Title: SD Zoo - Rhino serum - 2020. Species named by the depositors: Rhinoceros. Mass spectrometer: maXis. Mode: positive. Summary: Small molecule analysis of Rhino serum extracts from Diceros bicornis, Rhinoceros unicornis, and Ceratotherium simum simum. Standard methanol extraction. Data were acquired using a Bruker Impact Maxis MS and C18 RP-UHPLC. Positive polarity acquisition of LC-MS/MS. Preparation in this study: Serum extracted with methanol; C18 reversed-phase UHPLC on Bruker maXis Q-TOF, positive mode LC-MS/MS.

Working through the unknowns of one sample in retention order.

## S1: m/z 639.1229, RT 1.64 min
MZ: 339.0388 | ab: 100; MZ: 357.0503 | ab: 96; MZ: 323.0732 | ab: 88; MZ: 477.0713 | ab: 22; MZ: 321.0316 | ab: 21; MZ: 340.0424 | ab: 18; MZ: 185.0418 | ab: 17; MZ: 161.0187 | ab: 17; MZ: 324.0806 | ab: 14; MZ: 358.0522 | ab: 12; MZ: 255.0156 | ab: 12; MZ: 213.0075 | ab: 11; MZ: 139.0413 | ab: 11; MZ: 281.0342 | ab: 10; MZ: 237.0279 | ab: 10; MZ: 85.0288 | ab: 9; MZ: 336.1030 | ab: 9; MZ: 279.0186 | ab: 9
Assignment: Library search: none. No formula scored well. Losses from the precursor: C6H10O5 to 477.0713. Small ions: 85.0288 C4H5O2+.

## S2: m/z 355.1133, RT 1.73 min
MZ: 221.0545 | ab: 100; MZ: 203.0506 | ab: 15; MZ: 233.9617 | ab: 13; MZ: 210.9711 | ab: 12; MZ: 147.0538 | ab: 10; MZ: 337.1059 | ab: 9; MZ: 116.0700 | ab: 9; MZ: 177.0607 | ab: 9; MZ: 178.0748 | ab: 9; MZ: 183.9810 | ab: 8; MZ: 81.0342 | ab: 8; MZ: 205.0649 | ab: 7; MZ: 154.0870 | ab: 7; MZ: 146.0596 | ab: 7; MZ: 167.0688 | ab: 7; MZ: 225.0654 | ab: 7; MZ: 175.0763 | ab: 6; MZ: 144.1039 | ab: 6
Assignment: Likely formula C15H18N2O8 ([M+H]+, ion C15H19N2O8+). A better scan would help confirm this. (p = 0.71)

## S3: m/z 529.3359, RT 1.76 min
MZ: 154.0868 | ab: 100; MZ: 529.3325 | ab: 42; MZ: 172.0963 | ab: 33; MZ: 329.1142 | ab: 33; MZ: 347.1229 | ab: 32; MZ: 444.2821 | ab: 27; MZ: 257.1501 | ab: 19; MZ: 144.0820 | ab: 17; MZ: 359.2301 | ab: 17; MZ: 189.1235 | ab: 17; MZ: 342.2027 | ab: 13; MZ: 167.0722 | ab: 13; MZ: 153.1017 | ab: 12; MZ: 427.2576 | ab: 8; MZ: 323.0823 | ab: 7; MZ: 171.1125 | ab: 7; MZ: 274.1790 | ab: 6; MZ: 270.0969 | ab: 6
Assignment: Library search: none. No formula scored well. Small ions: 154.0868 C8H12NO2+, 144.0820 C10H10N+.

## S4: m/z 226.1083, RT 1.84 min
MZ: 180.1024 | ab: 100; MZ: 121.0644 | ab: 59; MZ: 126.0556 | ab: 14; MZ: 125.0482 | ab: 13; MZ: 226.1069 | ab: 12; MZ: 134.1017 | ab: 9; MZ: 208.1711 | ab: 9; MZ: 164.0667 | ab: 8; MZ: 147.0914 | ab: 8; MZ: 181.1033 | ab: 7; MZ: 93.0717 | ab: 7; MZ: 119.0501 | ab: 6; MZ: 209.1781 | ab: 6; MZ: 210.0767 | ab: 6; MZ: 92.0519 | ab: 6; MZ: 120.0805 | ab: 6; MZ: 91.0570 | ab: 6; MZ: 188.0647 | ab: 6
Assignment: Tentative composition C11H16NO4+. (p = 0.79).
Chance of each structure for C11H15NO4 [M+H]+: 0.29 3-hydroxy-2-[2-(4-hydroxyphenyl)ethylamino]propanoic acid, O=C(O)C(CO)NCCc1ccc(O)cc1; 0.71 none of these

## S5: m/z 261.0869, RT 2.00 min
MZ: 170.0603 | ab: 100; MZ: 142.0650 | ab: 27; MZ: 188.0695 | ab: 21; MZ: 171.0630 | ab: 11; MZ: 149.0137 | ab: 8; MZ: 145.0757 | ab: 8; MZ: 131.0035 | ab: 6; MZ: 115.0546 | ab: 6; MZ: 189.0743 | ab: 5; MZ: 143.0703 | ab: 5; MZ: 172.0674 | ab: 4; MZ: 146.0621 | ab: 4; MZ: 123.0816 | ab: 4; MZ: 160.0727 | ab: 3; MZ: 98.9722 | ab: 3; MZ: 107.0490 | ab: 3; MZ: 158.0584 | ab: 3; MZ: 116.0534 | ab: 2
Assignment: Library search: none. Formula candidates: C13H13N2O4+ (36% of fragment height). Small ions: 115.0546 C9H7+.

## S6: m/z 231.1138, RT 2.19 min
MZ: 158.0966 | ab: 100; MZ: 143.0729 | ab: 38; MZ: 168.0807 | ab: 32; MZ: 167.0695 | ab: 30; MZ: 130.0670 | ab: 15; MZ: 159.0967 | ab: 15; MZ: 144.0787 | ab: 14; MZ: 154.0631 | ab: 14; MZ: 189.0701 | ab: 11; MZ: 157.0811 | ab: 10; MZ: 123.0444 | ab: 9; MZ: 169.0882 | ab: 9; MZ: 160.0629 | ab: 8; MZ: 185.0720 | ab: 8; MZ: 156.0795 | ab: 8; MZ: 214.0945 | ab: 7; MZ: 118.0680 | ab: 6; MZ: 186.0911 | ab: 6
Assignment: [M+H]+ of C13H14N2O2, probably Tetrahydroharman-3-carboxylic acid, CC1NC(C(=O)O)Cc2c1[nH]c1ccccc21. Likely class: Harmala alkaloids. (p = 0.82).
Chance of each structure for C13H14N2O2 [M+H]+: 0.82 Tetrahydroharman-3-carboxylic acid, CC1NC(C(=O)O)Cc2c1[nH]c1ccccc21; 0.18 none of these

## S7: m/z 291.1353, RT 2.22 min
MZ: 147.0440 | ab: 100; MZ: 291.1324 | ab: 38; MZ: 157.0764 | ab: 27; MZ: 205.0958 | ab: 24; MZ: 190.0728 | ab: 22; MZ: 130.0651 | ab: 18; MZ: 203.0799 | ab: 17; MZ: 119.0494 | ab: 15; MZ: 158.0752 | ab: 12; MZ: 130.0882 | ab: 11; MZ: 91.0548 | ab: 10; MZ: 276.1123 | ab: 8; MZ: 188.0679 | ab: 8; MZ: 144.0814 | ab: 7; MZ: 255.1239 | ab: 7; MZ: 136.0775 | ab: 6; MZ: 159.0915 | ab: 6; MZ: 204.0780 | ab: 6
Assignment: Likely formula C15H18N2O4 ([M+H]+, ion C15H19N2O4+). A better scan would help confirm this. (p = 0.84)

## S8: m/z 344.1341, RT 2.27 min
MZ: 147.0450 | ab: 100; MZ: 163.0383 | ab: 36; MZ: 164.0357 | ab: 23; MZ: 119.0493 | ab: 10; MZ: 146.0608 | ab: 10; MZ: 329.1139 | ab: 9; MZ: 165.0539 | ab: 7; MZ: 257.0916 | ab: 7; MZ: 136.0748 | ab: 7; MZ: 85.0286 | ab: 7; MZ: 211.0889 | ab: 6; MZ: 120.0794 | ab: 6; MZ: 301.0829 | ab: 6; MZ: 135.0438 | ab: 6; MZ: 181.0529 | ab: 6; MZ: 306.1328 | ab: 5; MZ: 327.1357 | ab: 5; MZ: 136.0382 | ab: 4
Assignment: The ion is C15H22NO8+. A better scan would help confirm this. (p = 0.96)

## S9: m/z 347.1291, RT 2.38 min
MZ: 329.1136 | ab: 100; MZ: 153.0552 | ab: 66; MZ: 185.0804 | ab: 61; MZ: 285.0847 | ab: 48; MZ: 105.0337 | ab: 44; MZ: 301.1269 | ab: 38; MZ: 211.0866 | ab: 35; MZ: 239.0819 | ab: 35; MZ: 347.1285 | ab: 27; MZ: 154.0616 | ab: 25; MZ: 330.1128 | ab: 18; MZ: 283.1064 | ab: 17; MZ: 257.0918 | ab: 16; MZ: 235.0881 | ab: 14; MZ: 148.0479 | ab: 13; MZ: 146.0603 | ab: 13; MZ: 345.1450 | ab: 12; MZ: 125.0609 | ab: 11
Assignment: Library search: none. No formula scored well. Small ions: 154.0616 C6H8N3O2+, 153.0552 C8H9O3+.

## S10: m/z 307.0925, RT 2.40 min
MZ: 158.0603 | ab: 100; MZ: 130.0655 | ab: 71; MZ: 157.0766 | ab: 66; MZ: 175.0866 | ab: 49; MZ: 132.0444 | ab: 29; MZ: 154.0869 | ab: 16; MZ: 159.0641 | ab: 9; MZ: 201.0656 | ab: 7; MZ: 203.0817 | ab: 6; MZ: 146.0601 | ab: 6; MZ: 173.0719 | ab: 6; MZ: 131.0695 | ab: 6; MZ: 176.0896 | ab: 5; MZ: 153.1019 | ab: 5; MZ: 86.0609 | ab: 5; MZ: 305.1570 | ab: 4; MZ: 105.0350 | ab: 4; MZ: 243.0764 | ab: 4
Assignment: Likely formula C14H14N2O6 ([M+H]+, ion C14H15N2O6+). A better scan would help confirm this. (p = 0.91)

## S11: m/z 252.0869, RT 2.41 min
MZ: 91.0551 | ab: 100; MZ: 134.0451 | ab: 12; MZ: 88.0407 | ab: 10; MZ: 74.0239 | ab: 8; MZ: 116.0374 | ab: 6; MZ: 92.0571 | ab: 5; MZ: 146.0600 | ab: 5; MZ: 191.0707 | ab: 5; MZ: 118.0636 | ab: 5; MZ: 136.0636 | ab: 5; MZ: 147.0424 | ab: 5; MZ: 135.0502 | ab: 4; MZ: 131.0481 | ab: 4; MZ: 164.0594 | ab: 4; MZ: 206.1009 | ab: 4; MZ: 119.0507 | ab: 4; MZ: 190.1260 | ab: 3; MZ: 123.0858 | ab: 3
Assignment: Likely formula C12H13NO5 ([M+H]+, ion C12H14NO5+). A better scan would help confirm this. (p = 0.76).
Chance of each structure for C12H13NO5 [M+H]+: 0.22 Phenylacetylaspartic acid, O=C(O)CC(NC(=O)Cc1ccccc1)C(=O)O; 0.78 none of these

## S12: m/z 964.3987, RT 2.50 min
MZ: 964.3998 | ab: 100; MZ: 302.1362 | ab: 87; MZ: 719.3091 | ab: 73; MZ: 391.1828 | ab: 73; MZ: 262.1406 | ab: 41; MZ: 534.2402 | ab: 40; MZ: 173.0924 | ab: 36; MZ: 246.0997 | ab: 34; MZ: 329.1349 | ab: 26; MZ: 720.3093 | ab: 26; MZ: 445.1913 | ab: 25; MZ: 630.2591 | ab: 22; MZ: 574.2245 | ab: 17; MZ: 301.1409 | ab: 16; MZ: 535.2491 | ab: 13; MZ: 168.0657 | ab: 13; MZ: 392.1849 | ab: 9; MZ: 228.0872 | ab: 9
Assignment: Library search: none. No formula scored well. Small ions: 173.0924 C7H13N2O3+.

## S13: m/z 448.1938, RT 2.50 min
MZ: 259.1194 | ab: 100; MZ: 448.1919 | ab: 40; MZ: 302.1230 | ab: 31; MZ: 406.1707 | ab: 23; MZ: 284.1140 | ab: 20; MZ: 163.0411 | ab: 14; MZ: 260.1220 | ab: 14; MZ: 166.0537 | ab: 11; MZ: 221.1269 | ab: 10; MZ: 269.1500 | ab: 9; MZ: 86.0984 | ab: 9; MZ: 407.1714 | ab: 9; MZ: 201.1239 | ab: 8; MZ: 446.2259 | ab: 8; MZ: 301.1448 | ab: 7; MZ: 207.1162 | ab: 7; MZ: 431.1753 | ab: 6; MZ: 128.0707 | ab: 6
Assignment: Tentatively NC1=NC2NCC(CNc3ccc(C(=O)NC(CCC(=O)O)C(=O)O)cc3)NC2C(=O)N1 (C19H25N7O6, [M+H]+). Likely class: Carboxylic acids and derivatives. A better scan would help confirm this. (p = 0.55).
Chance of each structure for C19H25N7O6 [M+H]+: 0.55 NC1=NC2NCC(CNc3ccc(C(=O)NC(CCC(=O)O)C(=O)O)cc3)NC2C(=O)N1; 0.45 none of these

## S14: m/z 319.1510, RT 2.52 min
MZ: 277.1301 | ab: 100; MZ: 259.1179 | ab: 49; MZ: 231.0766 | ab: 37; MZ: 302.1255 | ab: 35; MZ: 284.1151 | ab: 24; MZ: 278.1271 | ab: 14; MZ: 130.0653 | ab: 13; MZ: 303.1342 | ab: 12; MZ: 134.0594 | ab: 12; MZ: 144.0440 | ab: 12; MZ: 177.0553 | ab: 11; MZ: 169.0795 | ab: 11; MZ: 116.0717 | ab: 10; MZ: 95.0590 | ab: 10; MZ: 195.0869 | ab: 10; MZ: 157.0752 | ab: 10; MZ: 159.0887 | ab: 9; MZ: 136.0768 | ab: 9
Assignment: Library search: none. No formula scored well. Losses from the precursor: NH3 to 302.1255, H2O + NH3 to 284.1151, C8H13NO5 to 116.0717. Small ions: 136.0768 C8H10NO+, 116.0717 C5H10NO2+.

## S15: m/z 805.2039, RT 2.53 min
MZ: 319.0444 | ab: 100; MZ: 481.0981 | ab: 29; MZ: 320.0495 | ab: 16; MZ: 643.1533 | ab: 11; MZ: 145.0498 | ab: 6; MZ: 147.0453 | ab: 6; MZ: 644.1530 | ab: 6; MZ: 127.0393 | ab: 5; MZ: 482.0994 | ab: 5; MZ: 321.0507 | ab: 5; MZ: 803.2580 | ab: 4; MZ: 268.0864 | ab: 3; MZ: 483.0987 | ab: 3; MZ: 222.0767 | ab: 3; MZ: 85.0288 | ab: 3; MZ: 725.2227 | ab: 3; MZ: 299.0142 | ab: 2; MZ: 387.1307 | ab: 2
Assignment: Likely formula C33H40O23 ([M+H]+, ion C33H41O23+).

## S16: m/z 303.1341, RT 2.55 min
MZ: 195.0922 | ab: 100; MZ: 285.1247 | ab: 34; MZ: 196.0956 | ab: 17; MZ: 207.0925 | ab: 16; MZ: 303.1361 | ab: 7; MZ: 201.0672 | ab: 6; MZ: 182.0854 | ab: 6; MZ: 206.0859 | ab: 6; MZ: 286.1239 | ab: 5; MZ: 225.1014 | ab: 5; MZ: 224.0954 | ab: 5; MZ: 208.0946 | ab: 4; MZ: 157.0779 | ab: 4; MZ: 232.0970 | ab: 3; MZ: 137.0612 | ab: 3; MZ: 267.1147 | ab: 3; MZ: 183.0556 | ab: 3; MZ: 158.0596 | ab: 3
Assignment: Tentatively Aspergillspin B, OCC(O)C(O)CC(O)c1nccc2c1[nH]c1ccccc12 (C16H18N2O4, [M+H]+). Likely class: Harmala alkaloids. (p = 0.61).
Chance of each structure for C16H18N2O4 [M+H]+: 0.61 Aspergillspin B, OCC(O)C(O)CC(O)c1nccc2c1[nH]c1ccccc12; 0.39 none of these

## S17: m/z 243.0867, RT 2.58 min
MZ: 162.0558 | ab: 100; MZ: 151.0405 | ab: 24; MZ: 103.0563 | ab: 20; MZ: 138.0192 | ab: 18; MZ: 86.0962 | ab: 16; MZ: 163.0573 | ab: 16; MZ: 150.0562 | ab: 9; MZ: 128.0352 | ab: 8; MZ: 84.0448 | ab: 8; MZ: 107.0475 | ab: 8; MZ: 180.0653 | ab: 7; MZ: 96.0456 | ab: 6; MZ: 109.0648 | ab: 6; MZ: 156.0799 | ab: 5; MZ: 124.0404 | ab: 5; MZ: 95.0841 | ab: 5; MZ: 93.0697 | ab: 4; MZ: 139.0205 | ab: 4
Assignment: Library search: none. No formula scored well. Small ions: 84.0448 C4H6NO+.

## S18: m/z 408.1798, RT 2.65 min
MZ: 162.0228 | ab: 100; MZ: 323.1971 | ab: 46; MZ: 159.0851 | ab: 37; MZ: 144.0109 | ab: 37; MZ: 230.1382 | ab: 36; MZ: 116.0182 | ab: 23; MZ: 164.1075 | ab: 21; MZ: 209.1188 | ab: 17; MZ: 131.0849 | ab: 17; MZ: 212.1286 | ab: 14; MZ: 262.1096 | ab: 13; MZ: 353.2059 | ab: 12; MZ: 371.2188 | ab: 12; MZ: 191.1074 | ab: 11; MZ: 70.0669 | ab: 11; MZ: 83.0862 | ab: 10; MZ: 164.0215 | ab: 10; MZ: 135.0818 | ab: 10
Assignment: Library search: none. No formula scored well. Small ions: 164.1075 C10H14NO+, 83.0862 C6H11+.

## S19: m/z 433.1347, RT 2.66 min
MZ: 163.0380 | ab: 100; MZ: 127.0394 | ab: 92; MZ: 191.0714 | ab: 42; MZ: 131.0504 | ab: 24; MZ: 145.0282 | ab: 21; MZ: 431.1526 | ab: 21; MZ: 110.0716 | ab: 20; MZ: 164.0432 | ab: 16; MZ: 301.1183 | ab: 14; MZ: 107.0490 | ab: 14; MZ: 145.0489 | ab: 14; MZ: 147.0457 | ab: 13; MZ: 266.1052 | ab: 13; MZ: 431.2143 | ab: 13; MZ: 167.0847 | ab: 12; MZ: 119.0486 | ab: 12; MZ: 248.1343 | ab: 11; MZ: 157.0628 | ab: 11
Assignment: The ion is C18H25O12+. A better scan would help confirm this.

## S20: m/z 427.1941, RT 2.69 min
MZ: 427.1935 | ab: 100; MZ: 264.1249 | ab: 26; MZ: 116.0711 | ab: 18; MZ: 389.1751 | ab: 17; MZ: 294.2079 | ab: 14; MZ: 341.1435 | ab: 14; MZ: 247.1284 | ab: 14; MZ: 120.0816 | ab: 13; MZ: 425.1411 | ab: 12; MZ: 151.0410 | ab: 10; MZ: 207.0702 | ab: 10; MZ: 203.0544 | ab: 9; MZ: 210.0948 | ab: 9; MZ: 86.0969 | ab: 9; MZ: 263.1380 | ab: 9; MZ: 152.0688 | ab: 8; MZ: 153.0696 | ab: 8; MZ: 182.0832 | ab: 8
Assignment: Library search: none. No formula scored well. Small ions: 120.0816 C8H10N+, 116.0711 C5H10NO2+, 86.0969 C5H12N+. Commonly read as 120.0816 (phenylalanine immonium), 86.0969 (leucine or isoleucine immonium), though other structures fit.

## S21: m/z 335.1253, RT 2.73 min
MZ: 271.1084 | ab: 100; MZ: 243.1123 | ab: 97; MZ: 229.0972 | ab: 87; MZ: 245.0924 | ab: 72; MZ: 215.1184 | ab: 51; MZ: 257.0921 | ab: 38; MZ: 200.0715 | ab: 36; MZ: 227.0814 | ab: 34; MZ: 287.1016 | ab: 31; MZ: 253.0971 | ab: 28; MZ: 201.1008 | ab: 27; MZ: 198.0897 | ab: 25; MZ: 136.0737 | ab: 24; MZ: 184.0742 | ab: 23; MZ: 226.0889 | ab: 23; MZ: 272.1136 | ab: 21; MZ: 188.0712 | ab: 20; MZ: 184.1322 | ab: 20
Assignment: Tentative composition C16H19N2O6+. A better scan would help confirm this. (p = 0.71)

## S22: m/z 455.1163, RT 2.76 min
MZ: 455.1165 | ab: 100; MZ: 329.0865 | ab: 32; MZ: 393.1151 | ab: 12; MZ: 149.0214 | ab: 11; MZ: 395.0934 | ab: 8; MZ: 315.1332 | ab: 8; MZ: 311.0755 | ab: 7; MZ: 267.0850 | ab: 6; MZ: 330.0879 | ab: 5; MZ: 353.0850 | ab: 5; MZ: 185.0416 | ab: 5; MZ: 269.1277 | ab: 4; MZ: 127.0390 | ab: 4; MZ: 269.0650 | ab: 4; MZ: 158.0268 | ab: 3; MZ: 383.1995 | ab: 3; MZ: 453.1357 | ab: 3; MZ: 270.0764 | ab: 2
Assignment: Likely formula C18H24O12 ([M+Na]+, ion C18H24NaO12+). Another ion of the same compound would help confirm this. (p = 0.78)

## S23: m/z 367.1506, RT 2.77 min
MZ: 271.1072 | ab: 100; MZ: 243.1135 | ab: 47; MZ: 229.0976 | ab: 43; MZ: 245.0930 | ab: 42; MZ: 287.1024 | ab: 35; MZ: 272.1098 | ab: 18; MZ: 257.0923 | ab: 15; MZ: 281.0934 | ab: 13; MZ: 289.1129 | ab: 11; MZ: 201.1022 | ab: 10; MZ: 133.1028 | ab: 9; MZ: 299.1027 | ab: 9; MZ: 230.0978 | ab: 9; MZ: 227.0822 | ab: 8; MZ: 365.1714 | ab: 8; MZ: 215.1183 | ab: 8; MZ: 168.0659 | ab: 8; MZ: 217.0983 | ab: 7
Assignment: Likely formula C17H22N2O7 ([M+H]+, ion C17H23N2O7+). (p = 0.79)

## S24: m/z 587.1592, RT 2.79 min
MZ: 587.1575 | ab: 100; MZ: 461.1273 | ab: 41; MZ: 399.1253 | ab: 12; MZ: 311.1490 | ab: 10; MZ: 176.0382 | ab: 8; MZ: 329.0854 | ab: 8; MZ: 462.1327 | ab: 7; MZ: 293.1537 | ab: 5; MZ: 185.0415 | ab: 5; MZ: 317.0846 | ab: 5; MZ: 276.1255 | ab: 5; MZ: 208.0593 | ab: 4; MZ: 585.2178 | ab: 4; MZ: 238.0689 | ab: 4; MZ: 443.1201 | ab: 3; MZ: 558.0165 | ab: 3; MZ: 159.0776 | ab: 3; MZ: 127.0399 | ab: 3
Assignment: Likely formula C23H32O16 ([M+Na]+, ion C23H32NaO16+). Likely class: Saccharolipids. (p = 0.82).
Chance of each structure for C23H32O16 [M+Na]+: 0.39 Cc1occc(=O)c1OC1OC(COC(=O)CC(C)(O)CC(=O)O)C(O)C(O)C1OC1OCC(O)(CO)C1O; 0.61 none of these

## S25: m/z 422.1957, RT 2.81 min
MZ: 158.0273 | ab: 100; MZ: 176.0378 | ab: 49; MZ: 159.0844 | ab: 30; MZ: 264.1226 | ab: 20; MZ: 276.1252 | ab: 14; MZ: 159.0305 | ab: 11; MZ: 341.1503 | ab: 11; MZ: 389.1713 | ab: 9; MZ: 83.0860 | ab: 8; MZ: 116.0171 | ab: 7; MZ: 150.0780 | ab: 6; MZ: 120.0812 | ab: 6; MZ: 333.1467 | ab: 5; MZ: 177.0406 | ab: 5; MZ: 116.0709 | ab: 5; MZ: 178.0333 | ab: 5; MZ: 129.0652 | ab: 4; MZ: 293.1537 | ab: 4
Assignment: Tentative composition C17H32N3O7S+. (p = 0.73)
